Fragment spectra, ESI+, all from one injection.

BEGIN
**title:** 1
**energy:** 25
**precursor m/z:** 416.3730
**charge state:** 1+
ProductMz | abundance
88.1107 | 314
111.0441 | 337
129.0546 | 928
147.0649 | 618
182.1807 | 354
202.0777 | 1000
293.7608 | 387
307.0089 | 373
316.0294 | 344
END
Best ion formula, uncertain: C24H50NO4+. Retention 38.0 min.

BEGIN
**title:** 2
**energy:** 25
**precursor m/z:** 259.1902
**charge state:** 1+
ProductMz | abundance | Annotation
55.0542 | 60 | C4H7+
57.0699 | 142 | C4H9+
71.0855 | 205 | C5H11+
83.0491 | 97 | C5H7O+
84.9364 | 45 | 
101.0596 | 833 | C5H9O2+
107.9393 | 55 | 
111.0440 | 818 | C6H7O2+
124.0210 | 48 | 
129.0546 | 1000 | C6H9O3+
130.9620 | 47 | 
147.0651 | 705 | C6H11O4+
164.8734 | 48 | 
184.9559 | 56 | 
194.9402 | 68 | 
202.0777 | 134 | 
212.9509 | 121 | 
217.9564 | 81 | 
225.8867 | 116 | 
END
Likely Mono(2-ethylhexyl) adipate, CCCCC(CC)COC(=O)CCCCC(=O)O or a close isomer (C14H26O4, [M+H]+). Retention 38.0 min.
Candidates for C14H26O4 [M+H]+, with the chance of each: Mono(2-ethylhexyl) adipate, CCCCC(CC)COC(=O)CCCCC(=O)O, p=20%; Diisobutyl adipate, CC(C)COC(=O)CCCCC(=O)OCC(C)C, p=4%; not listed, p=76%

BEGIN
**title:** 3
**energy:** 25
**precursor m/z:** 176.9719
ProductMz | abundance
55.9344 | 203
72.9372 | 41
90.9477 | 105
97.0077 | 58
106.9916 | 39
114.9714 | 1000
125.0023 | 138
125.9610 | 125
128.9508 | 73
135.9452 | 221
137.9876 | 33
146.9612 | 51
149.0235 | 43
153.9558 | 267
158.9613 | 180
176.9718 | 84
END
Reads as inorganic or metal-containing ion. Retention 38.0 min.

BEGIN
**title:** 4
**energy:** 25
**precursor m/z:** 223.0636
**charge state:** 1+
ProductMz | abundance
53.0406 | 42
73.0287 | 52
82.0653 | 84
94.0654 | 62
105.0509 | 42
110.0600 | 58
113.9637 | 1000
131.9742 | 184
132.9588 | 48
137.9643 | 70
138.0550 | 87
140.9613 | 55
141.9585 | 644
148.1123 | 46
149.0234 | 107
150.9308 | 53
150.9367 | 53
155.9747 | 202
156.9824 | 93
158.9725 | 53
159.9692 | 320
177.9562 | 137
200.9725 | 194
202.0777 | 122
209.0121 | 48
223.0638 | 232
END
Fragments with one fitting formula: 110.0600 C6H8NO+, 94.0654 C6H8N+, 82.0653 C5H8N+, 73.0287 C3H5O2+. Retention 38.0 min.

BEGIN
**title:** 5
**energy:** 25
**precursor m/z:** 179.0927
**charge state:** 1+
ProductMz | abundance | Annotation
54.0023 | 33 | 
56.9648 | 36 | 
61.0724 | 31 | 
68.0496 | 94 | C4H6N+
77.0883 | 31 | 
95.0604 | 302 | C5H7N2+
105.0700 | 36 | 
108.0444 | 114 | C6H6NO+
110.0714 | 57 | C5H8N3+
113.9638 | 75 | 
114.9716 | 123 | 
116.9718 | 69 | 
119.0856 | 35 | 
120.0556 | 88 | C6H6N3+
127.9796 | 75 | 
132.9586 | 58 | 
134.0602 | 36 | 
136.0058 | 37 | 
137.0821 | 1000 | C6H9N4+
137.1124 | 38 | 
141.8304 | 34 | 
145.9902 | 44 | 
152.0704 | 58 | 
155.9746 | 174 | 
179.0926 | 225 | C8H11N4O+ precursor
END
Best ion formula, uncertain: C8H11N4O+. Retention 38.1 min.

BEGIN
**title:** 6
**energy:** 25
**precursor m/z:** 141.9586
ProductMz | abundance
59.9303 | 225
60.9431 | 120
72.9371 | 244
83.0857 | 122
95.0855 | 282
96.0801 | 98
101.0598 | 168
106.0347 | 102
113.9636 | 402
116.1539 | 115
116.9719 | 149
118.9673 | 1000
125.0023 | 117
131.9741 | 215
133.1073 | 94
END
Reads as inorganic or metal-containing ion. Retention 38.2 min.

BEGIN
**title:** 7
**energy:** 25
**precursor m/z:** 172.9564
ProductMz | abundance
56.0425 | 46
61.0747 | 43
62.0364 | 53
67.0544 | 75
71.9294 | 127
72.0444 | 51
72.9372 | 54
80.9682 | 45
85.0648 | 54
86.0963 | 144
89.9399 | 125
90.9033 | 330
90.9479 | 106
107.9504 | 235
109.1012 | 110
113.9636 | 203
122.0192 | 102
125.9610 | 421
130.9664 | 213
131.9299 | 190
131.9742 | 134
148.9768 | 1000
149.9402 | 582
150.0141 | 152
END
Reads as inorganic or metal-containing ion. Retention 38.2 min.

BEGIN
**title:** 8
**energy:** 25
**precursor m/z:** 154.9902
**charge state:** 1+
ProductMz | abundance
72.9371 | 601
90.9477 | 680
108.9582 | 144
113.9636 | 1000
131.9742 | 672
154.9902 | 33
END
Reads as inorganic or metal-containing ion. Retention 38.3 min.

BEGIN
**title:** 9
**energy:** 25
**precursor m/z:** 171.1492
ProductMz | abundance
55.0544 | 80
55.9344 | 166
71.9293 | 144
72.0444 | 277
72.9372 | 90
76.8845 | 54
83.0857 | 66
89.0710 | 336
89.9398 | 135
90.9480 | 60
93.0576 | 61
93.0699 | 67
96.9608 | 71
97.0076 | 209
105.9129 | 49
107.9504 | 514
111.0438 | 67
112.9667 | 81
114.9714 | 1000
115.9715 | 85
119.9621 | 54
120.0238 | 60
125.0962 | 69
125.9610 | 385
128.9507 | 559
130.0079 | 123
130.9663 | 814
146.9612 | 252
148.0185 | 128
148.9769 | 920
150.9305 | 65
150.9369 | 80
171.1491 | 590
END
Best ion formula, uncertain: C9H19N2O+. Much of the strong signal is not assigned to this ion. The spectrum may be mixed. Retention 38.4 min.

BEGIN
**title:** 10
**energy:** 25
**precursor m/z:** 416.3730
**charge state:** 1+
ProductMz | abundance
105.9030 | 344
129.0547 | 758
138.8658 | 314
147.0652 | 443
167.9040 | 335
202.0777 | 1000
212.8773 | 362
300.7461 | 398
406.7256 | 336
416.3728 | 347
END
Composition C24H50NO4+; not identified further. A better scan would help confirm this. Retention 38.4 min.

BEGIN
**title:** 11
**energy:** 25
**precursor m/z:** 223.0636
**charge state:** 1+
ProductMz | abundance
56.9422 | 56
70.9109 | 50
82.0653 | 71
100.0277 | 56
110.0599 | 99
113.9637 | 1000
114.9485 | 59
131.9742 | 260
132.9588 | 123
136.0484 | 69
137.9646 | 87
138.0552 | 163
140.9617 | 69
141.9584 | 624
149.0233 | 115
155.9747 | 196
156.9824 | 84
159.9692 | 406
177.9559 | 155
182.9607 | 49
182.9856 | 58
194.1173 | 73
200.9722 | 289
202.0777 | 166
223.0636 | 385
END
Fragments with one fitting formula: 110.0599 C6H8NO+, 82.0653 C5H8N+. Retention 38.4 min.

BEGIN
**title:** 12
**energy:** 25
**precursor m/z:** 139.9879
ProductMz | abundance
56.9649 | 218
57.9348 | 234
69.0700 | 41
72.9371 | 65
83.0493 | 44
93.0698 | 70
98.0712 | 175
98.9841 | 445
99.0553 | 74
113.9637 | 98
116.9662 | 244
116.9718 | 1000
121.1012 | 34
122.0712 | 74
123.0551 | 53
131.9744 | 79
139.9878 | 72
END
Reads as inorganic or metal-containing ion. Retention 38.4 min.

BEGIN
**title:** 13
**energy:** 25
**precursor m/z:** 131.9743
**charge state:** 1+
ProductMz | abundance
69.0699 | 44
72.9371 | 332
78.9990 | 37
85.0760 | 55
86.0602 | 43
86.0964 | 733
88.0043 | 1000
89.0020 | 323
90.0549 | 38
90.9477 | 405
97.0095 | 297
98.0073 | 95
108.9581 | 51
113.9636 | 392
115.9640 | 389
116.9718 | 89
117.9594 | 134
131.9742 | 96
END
Precursor loses H2O to 113.9636. Retention 38.4 min.

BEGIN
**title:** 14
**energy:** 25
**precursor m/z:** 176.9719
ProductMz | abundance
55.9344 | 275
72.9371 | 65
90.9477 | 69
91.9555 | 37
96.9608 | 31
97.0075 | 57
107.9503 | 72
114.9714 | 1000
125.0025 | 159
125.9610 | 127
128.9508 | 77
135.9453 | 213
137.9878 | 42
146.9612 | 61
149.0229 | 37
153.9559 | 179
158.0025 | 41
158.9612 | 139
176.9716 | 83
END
Reads as inorganic or metal-containing ion. Retention 38.6 min.

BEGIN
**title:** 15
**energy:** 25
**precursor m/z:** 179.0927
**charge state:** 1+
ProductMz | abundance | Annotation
57.0220 | 31 | 
68.0496 | 76 | C4H6N+
69.0447 | 36 | 
95.0604 | 359 | C5H7N2+
96.0557 | 34 | 
108.0444 | 99 | C6H6NO+
110.0714 | 70 | C5H8N3+
113.9636 | 76 | 
114.9713 | 102 | 
120.0554 | 82 | C6H6N3+
127.9799 | 59 | 
132.9586 | 58 | 
137.0821 | 1000 | C6H9N4+
138.0663 | 35 | 
144.1808 | 33 | 
148.0580 | 33 | 
150.9308 | 35 | 
150.9430 | 35 | 
152.0705 | 86 | 
155.9337 | 36 | 
155.9744 | 94 | 
156.9745 | 34 | 
179.0926 | 206 | C8H11N4O+ precursor
END
Best ion formula, uncertain: C8H11N4O+. Retention 38.6 min.

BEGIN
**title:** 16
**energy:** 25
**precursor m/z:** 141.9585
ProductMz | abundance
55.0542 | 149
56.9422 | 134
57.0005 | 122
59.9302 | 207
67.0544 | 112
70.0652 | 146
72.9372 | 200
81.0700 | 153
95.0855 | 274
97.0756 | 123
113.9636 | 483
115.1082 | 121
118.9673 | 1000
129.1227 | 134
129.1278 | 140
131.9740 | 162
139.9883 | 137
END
Reads as inorganic or metal-containing ion. A better scan would help confirm this. Retention 38.6 min.

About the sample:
Organism: Homo sapiens
Mass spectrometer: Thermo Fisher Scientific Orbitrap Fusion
Study design: The study asks whether maternal vitamin D status relates to neuroactive metabolites in breast milk and in the stool of breastfed infants. Three mother-infant dyads with sufficient and three with deficient maternal serum vitamin D were compared by untargeted LC-MS/MS of milk and stool.
Sample: material: infant stool; extract: methanol; clinical group: maternal vitamin D deficient (25-D <20 ng/mL); sample source: Infant Stool MS Ionization; vitamin d status: Low
Dataset: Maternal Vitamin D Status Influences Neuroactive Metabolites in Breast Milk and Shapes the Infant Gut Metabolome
